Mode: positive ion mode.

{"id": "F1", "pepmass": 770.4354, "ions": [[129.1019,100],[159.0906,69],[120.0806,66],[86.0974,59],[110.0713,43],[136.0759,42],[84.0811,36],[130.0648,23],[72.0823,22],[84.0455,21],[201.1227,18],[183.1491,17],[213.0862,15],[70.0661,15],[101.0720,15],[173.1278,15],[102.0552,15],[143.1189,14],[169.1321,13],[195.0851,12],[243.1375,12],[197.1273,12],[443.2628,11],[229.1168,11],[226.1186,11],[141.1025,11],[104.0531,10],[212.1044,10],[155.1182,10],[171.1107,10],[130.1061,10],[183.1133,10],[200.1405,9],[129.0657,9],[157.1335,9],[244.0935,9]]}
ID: By mass alone: 157.1335 C8H17N2O+, 155.1182 C8H15N2O+, 141.1025 C7H13N2O+, 136.0759 C8H10NO+, 130.0648 C9H8N+, 129.1019 C6H13N2O+, 129.0657 C5H9N2O2+, 120.0806 C8H10N+, 110.0713 C5H8N3+, 102.0552 C4H8NO2+, 84.0811 C5H10N+. Formula: undetermined. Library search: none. tR 5.2 min.

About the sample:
Organism: Rattus sp.
Instrument: maXis
Preparation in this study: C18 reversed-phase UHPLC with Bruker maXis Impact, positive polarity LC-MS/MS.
Run details: extract: dilution 1X; material: pelvic floor muscle
Dataset: Rat Pelvic Floor Muscles Test Dataset Upload 2
